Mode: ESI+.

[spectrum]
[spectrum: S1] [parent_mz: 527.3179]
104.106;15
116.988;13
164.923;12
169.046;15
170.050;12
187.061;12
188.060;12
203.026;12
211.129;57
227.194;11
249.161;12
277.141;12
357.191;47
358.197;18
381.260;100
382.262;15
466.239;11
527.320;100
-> [M+Na]+ of C26H48O9; a weak lead is Rha-C10-C10, CCCCCCCC(CC(=O)O)OC(=O)CC(CCCCCCC)OC1OC(C)C(O)C(O)C1O or something close to it. (p = 0.63). RT 441 s.
Structure candidates for C26H48O9 [M+Na]+, most likely first: Rha-C10-C10, CCCCCCCC(CC(=O)O)OC(=O)CC(CCCCCCC)OC1OC(C)C(O)C(O)C1O, p=0.63; CC1OC(OCCCCCCCCCC(=O)OCCCCCCCCCC(=O)O)C(O)C(O)C1O, p=0.04; none of these, p=0.33
Peak formulas, by exact mass: m/z 169.046 C6H10NaO4+; m/z 187.061 C8H11O5+; m/z 211.129 C10H20NaO3+; m/z 277.141 C14H22NaO4+; m/z 381.260 C20H38NaO5+; m/z 527.320 C26H48NaO9+ (precursor)

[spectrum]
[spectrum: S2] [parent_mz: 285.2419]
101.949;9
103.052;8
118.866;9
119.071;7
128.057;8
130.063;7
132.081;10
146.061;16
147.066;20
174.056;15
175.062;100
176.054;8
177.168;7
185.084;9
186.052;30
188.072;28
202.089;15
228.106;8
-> By mass alone: 119.071 C5H11O3+. Formula: undetermined. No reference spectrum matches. RT 448 s.

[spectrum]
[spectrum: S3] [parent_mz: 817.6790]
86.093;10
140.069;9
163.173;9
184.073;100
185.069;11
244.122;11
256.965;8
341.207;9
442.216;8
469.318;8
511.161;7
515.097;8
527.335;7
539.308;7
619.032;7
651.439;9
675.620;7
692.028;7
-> Probably PC O-38:2, C46H90NO7P, as [M+NH4]+. (p = 0.74). RT 450 s.
Peak formulas, by exact mass: m/z 184.073 C5H15NO4P+; m/z 185.069 C4H14N2O4P+

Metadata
Study organism: Homo sapiens
Mass spectrometer: maXis
Preparation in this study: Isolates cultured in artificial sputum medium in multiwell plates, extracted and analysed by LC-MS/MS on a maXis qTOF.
Medium: artificial sputum medium
Material: culture
Dataset: CF Strains ASM Media
Repository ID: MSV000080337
